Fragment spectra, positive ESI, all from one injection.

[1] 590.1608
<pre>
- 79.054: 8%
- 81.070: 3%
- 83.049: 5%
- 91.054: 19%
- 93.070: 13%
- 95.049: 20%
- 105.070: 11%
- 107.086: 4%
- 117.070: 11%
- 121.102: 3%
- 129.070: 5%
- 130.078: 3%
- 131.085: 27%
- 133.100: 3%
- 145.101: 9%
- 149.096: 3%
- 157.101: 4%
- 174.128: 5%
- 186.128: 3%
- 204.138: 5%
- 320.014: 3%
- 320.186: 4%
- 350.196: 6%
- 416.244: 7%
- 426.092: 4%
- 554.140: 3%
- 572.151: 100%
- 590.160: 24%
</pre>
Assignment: Precursor loses H2O to 572.151. By mass alone: 174.128 C12H16N+, 145.101 C11H13+, 131.085 C10H11+, 129.070 C10H9+, 117.070 C9H9+, 105.070 C8H9+, 95.049 C6H7O+, 93.070 C7H9+, 91.054 C7H7+, 79.054 C6H7+. Ranked ion formulas (unconfirmed): C26H28N3O13+ (score 0.41, explains 92%). Elutes at 7.1 min.

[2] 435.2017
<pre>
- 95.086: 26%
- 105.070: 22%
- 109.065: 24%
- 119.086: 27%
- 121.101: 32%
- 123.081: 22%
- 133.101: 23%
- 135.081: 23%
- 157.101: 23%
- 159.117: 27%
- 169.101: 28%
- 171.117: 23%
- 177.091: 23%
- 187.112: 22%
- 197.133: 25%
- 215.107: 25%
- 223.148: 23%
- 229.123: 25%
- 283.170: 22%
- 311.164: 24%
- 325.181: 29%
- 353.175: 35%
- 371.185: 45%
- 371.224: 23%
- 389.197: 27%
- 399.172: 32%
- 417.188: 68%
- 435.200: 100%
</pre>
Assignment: Best ion formula, uncertain: C23H31O8+. Confidence 0.72. Elutes at 7.3 min.
Annotated peaks: 95.086 C7H11+; 105.070 C8H9+; 109.065 C7H9O+; 119.086 C9H11+; 121.101 C9H13+; 123.081 C8H11O+; 133.101 C10H13+; 135.081 C9H11O+; 157.101 C12H13+; 159.117 C12H15+; 169.101 C13H13+; 171.117 C13H15+; 177.091 C11H13O2+; 187.112 C13H15O+; 197.133 C15H17+; 215.107 C14H15O2+; 223.148 C17H19+; 229.123 C15H17O2+; 283.170 C19H23O2+; 311.164 C20H23O3+; 325.181 C21H25O3+; 353.175 C22H25O4+; 371.185 C22H27O5+; 389.197 C22H29O6+; 435.200 precursor

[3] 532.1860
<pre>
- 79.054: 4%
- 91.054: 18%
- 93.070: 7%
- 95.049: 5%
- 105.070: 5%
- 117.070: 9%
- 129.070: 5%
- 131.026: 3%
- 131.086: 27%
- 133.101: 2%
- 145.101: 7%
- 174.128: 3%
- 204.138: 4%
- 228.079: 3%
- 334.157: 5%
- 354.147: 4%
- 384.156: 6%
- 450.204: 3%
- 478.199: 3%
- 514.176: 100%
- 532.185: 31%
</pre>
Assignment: Precursor loses H2O to 514.176. By mass alone: 145.101 C11H13+, 131.086 C10H11+, 129.070 C10H9+, 117.070 C9H9+, 105.070 C8H9+, 93.070 C7H9+, 91.054 C7H7+. Ranked ion formulas (unconfirmed): C29H32ClNNaO5+ (score 0.20, explains 100%); C25H36Cl2NO7+ (score 0.18, explains 100%). Elutes at 7.4 min.

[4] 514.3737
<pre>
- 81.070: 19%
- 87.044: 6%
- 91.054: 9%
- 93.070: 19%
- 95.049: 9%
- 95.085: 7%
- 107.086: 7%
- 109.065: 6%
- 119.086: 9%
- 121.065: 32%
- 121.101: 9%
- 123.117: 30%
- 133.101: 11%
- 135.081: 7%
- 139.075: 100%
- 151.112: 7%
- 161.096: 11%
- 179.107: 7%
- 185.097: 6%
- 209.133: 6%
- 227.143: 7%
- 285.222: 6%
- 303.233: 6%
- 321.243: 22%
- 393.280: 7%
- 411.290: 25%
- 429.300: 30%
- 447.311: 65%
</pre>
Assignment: Likely formula C28H48O7 ([M+NH4]+, ion C28H52NO7+). Confidence 0.78. Elutes at 8.4 min.
Annotated peaks: 81.070 C6H9+; 87.044 C4H7O2+; 91.054 C7H7+; 93.070 C7H9+; 95.049 C6H7O+; 95.085 C7H11+; 107.086 C8H11+; 109.065 C7H9O+; 119.086 C9H11+; 121.065 C8H9O+; 121.101 C9H13+; 123.117 C9H15+; 133.101 C10H13+; 135.081 C9H11O+; 139.075 C8H11O2+; 151.112 C10H15O+; 161.096 C11H13O+; 179.107 C11H15O2+; 185.097 C13H13O+; 209.133 C16H17+; 227.143 C16H19O+; 321.243 C20H33O3+; 411.290 C27H39O3+; 429.300 C27H41O4+; 447.311 C27H43O5+

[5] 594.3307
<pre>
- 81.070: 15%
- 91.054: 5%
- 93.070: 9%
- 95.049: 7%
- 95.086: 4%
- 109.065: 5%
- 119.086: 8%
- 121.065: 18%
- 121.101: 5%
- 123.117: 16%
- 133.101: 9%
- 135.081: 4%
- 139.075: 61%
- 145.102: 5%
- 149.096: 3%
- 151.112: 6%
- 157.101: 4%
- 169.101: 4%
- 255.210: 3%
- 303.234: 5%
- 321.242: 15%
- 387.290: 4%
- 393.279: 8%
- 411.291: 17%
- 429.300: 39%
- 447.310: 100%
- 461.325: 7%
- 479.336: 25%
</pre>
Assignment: By mass alone: 151.112 C10H15O+, 133.101 C10H13+, 123.117 C9H15+, 121.101 C9H13+, 121.065 C8H9O+, 119.086 C9H11+, 95.049 C6H7O+, 93.070 C7H9+, 91.054 C7H7+, 81.070 C6H9+. Elutes at 8.4 min.

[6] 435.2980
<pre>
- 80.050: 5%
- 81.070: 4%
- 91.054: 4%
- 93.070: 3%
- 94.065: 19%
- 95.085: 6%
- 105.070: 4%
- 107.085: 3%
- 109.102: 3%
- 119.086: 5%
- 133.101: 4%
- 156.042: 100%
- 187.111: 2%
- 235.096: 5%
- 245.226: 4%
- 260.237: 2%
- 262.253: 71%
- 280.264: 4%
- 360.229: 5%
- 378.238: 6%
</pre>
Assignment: By mass alone: 95.085 C7H11+, 94.065 C6H8N+, 80.050 C5H6N+. Elutes at 8.8 min.

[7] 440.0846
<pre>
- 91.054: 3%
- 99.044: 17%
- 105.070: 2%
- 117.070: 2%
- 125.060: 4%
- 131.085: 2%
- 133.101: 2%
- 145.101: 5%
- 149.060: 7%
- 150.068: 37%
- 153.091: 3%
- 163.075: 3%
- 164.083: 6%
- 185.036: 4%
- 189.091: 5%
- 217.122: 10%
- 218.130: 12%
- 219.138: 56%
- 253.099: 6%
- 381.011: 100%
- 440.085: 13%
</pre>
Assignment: Precursor loses C3H9N to 381.011. By mass alone: 145.101 C11H13+, 99.044 C5H7O2+. Ranked ion formulas (unconfirmed): C15H22NO12S+ (score 0.12, explains 93%). Elutes at 9.1 min.

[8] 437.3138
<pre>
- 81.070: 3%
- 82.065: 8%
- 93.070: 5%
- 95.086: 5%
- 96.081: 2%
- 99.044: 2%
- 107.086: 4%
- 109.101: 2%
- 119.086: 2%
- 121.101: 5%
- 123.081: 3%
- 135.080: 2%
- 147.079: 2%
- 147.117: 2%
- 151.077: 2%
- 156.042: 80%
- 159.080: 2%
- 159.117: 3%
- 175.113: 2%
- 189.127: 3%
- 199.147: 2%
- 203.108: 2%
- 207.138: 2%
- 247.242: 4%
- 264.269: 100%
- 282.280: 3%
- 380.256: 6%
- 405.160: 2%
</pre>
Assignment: Best ion formula, uncertain: C21H46N2O5P+. Confidence 0.86. Elutes at 9.2 min.
Annotated peaks: 82.065 C5H8N+; 93.070 C7H9+; 95.086 C7H11+; 107.086 C8H11+; 121.101 C9H13+; 156.042 C3H11NO4P+; 264.269 C18H34N+; 380.256 C18H39NO5P+
Ranked candidates for C21H42NO5P [M+NH4]+: CCCCCCCCC=CCCCCCCCC(=O)NCCC(O)P(=O)(O)O 20%; none of these 80%

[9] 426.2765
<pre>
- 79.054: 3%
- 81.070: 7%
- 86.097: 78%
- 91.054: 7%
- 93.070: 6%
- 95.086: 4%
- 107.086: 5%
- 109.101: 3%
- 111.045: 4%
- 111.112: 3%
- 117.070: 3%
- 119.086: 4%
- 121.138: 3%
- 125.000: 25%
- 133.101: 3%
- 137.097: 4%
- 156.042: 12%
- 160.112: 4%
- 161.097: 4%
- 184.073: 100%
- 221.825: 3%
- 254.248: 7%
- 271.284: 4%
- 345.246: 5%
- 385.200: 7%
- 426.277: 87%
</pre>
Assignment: Best ion formula, uncertain: C23H41NO4P+. Confidence 0.53. Elutes at 9.3 min.
Annotated peaks: 81.070 C6H9+; 86.097 C5H12N+; 91.054 C7H7+; 93.070 C7H9+; 107.086 C8H11+; 119.086 C9H11+; 125.000 C2H6O4P+; 156.042 C3H11NO4P+; 161.097 C11H13O+; 184.073 C5H15NO4P+; 254.248 C16H32NO+; 426.277 precursor

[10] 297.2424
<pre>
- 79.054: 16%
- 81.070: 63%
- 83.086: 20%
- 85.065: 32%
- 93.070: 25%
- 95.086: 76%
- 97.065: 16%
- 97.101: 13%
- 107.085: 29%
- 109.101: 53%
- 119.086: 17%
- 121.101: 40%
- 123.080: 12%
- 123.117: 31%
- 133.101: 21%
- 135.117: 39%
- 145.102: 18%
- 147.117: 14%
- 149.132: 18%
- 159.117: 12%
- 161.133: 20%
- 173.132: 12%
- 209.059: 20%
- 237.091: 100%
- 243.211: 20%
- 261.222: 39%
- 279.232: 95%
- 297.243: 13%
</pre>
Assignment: Ion formula C18H33O3+; adduct and structure open. Confidence 1.00. Elutes at 9.7 min.
Annotated peaks: 79.054 C6H7+; 81.070 C6H9+; 83.086 C6H11+; 85.065 C5H9O+; 93.070 C7H9+; 95.086 C7H11+; 97.065 C6H9O+; 97.101 C7H13+; 107.085 C8H11+; 109.101 C8H13+; 119.086 C9H11+; 121.101 C9H13+; 123.080 C8H11O+; 123.117 C9H15+; 133.101 C10H13+; 135.117 C10H15+; 145.102 C11H13+; 147.117 C11H15+; 149.132 C11H17+; 159.117 C12H15+; 161.133 C12H17+; 243.211 C18H27+; 261.222 C18H29O+; 279.232 C18H31O2+; 297.243 precursor

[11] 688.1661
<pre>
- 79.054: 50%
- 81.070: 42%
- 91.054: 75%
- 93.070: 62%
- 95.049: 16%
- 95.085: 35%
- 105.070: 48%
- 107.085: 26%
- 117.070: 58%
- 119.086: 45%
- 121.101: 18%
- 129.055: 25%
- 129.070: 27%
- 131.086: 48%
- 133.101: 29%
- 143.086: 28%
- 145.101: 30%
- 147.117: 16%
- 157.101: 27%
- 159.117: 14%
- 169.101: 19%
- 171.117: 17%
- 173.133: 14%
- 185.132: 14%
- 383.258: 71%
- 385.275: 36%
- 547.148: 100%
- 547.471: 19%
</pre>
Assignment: Precursor loses C2H8NO4P to 547.148. By mass alone: 173.133 C13H17+, 171.117 C13H15+, 169.101 C13H13+, 159.117 C12H15+, 157.101 C12H13+, 147.117 C11H15+, 145.101 C11H13+, 143.086 C11H11+, 133.101 C10H13+, 131.086 C10H11+, 129.070 C10H9+, 129.055 C6H9O3+, 121.101 C9H13+, 119.086 C9H11+, 117.070 C9H9+, 107.085 C8H11+, 105.070 C8H9+, 95.085 C7H11+, 95.049 C6H7O+, 93.070 C7H9+, 91.054 C7H7+, 81.070 C6H9+, 79.054 C6H7+. Elutes at 10.2 min.

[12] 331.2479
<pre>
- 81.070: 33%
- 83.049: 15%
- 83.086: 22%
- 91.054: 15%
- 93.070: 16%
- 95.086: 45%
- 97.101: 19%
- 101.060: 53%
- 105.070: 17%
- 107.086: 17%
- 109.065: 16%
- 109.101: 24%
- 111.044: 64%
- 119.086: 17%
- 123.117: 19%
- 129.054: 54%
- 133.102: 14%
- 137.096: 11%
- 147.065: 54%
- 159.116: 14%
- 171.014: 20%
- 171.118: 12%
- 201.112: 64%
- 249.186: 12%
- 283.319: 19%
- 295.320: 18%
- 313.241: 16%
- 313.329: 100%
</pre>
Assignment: Best ion formula, uncertain: C18H35O5+. Confidence 0.82. Elutes at 10.5 min.
Annotated peaks: 81.070 C6H9+; 83.049 C5H7O+; 83.086 C6H11+; 91.054 C7H7+; 93.070 C7H9+; 95.086 C7H11+; 97.101 C7H13+; 101.060 C5H9O2+; 105.070 C8H9+; 107.086 C8H11+; 109.065 C7H9O+; 109.101 C8H13+; 111.044 C6H7O2+; 119.086 C9H11+; 123.117 C9H15+; 129.054 C6H9O3+; 133.102 C10H13+; 137.096 C9H13O+; 147.065 C6H11O4+; 201.112 C10H17O4+

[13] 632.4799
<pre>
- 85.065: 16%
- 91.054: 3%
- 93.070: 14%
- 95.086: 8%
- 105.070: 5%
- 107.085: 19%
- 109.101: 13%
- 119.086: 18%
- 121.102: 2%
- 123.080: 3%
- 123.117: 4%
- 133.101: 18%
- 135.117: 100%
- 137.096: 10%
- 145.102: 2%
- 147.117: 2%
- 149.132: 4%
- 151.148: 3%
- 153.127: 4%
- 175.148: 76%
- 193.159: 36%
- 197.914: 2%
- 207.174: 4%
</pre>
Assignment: By mass alone: 137.096 C9H13O+, 135.117 C10H15+, 133.101 C10H13+, 119.086 C9H11+, 109.101 C8H13+, 107.085 C8H11+, 105.070 C8H9+, 95.086 C7H11+, 93.070 C7H9+, 85.065 C5H9O+. Ranked ion formulas (unconfirmed): C38H67NO4P+ (score 0.27, explains 100%). Elutes at 11.6 min.

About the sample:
Source given for the study: environmental samples
Acquired on: Q Exactive
Study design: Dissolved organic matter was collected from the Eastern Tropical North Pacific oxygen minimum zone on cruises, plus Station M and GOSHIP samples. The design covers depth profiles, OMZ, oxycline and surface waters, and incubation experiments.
This injection: extract: solid phase extraction (PPL), methanol; latitude and longitude as deposited: 18.50 N, 108.50 W; method: C18 reverse phase, Q Exactive, positive ESI; material: dissolved organic matter from seawater (PPL extract)
Study: Lab ETNP 2017 and 2018
Tags: DOM, marine metabolomes
